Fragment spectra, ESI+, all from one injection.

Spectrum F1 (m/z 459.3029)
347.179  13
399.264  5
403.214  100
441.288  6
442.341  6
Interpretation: Tentative composition C28H44O3P+. A better scan would help confirm this. Much of the strong signal is not assigned to this ion. Observed at 13.0 min.

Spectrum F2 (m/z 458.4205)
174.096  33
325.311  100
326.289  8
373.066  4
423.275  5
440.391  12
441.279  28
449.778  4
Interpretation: Ion formula C27H56NO4+; adduct and structure open. A better scan would help confirm this. Observed at 14.1 min.
Fragment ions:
325.311: C21H41O2+

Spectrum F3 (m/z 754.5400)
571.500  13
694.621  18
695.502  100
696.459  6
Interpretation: Tentative formulas, best first: C42H77NO8P+, score 0.24. Observed at 18.4 min.

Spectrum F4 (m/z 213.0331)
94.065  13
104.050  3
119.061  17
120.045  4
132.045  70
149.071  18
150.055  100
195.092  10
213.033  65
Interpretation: [M+H]+ of C8H8N2O3S, probably Zonisamide, NS(=O)(=O)Cc1noc2ccccc12. Observed at 2.9 min.
Fragment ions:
213.033: precursor
150.055: C8H8NO2+ (HNOS lost)
149.071: C8H9N2O+ (O2S lost)
132.045: C8H6NO+ (piece *Cc1noc2ccccc12)
120.045: C7H6NO+ (piece *c1noc2ccccc12)
119.061: C7H7N2+ (CH2O3S lost)
94.065: C6H8N+
Chance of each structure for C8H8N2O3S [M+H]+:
Zonisamide, NS(=O)(=O)Cc1noc2ccccc12 0.83
4-methyl-1,2-benzoxazole-3-sulfonamide, Cc1cccc2onc(S(N)(=O)=O)c12 0.04
something else 0.13

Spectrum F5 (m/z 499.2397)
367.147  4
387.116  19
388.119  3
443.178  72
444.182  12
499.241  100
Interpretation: Tentative composition C32H36O3P+. Observed at 16.4 min.
Fragment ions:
499.241: precursor
443.178: C28H28O3P+ (C4H8 lost)
387.116: C24H20O3P+
367.147: C22H24O3P+

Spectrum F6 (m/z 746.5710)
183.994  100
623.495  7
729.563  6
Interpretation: Tentative composition C41H81NO8P+. A better scan would help confirm this. Observed at 19.4 min.

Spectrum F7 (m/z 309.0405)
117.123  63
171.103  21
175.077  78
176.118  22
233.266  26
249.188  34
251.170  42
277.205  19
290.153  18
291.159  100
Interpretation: Tentative composition C15H11ClN2NaO2+. This ion alone may not settle the call. Observed at 3.0 min.

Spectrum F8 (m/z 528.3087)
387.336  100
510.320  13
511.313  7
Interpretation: Ion formula C27H47NO7P+; adduct and structure open. A better scan would help confirm this. Observed at 7.3 min.

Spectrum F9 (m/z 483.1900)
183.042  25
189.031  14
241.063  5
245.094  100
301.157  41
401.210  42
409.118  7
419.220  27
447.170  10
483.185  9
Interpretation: Reads as metal adduct ion. Observed at 3.4 min.

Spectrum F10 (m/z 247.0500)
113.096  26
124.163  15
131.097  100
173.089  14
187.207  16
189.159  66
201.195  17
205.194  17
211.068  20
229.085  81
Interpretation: Unknown. Observed at 3.2 min.

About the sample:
MS platform: LTQ Velos ETD
Preparation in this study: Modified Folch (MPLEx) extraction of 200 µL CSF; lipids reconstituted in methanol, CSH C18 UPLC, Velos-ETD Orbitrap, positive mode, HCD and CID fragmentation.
Method: lipidomics LC-MS/MS positive mode
Run type: pooled QC
Title: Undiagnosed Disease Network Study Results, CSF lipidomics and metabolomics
